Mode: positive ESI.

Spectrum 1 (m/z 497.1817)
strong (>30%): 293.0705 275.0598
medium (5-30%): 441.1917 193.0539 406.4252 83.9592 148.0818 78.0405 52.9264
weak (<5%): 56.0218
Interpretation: Candidate ion formulas, none certain: C22H34NaO9S+ (63% of fragment height). Elutes at 2.5 min.

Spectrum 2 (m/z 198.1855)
strong (>30%): 198.1855 [precursor]
medium (5-30%): 91.0544 [C7H7+] 86.0602 [C4H8NO+] 83.0857 [C6H11+] 97.1011 [C7H13+] 163.1477 [C12H19+] 150.1483
Interpretation: Tentatively the lipid FA 11:1 amide of methylamine (C12H23NO, [M+H]+). Confidence 0.51. Elutes at 4.3 min.

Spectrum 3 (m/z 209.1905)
strong (>30%): 117.9596 209.1899 [precursor] 135.9707 191.1792 [C14H23+] 69.0703 [C5H9+]
medium (5-30%): 121.1012 [C9H13+] 135.1166 [C10H15+] 109.1013 [C8H13+] 95.0857 [C7H11+] 81.0703 [C6H9+] 55.0548 [C4H7+] 185.9977 93.0704 [C7H9+] 167.9744 150.0671 97.1015 [C7H13+] 144.9586 97.0653 [C6H9O+] 107.0856 [C8H11+] 99.0805 [C6H11O+] 111.0805 [C7H11O+] 67.0547 [C5H7+]
Interpretation: Ion formula C14H25O+; adduct and structure open. Confidence 1.00. Elutes at 6.0 min.

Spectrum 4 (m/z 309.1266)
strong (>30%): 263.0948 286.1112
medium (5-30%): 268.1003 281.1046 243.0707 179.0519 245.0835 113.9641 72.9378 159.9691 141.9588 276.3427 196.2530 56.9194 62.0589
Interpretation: Likely iron adduct ion: FeC14H25N2O2+. Confidence 0.58. Elutes at 4.8 min.

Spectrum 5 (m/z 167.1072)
strong (>30%): 84.9599 121.1014 [C9H13+] 107.0858 [C8H11+]
medium (5-30%): 102.9705 167.1068 [precursor] 149.0964 [C10H13O+] 93.0699 [C7H9+] 105.0700 [C8H9+]
weak (<5%): 121.0650 [C8H9O+] 120.9806 125.9641
Interpretation: Ion formula C10H15O2+; adduct and structure open. Confidence 1.00. Elutes at 2.2 min.

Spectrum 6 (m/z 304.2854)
strong (>30%): 304.2853 [precursor] 256.2647 [C16H34NO+]
medium (5-30%): 88.0761 [C4H10NO+] 122.0811 [C4H12NO3+] 84.0923 84.9599 56.0501 [C3H6N+] 84.0996
Interpretation: [M+H]+ of C17H37NO3; a weak lead is N,N-bis(2-hydroxyethyl)tridecan-1-amine oxide, CCCCCCCCCCCCC[N+]([O-])(CCO)CCO or something close to it. Confidence 0.63. Elutes at 4.2 min.
Structure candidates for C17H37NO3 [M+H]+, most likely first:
  N,N-bis(2-hydroxyethyl)tridecan-1-amine oxide, CCCCCCCCCCCCC[N+]([O-])(CCO)CCO: 0.63
  not listed: 0.37

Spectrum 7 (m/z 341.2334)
strong (>30%): 91.0544 [C7H7+]
medium (5-30%): 59.0497 [C3H7O+] 115.0756 [C6H11O2+] 117.0913 [C6H13O2+] 84.0617
Interpretation: Best ion formula, uncertain: C19H33O5+. Confidence 0.55. Elutes at 4.0 min.
Structure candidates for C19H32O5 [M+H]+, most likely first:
  2-[2-[2-(2-phenylmethoxypropoxy)propoxy]propoxy]propan-1-ol, CC(CO)OCC(C)OCC(C)OCC(C)OCc1ccccc1: 0.33
  not listed: 0.67

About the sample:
Sample origin: Homo sapiens
Mass spectrometer: Q Exactive
Study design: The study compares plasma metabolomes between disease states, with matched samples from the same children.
Run details: material: blood plasma; extract: methanol-water 4:1; method: C18 reverse phase, positive mode, Q Exactive; clinical group: other illness (unspecified)
Data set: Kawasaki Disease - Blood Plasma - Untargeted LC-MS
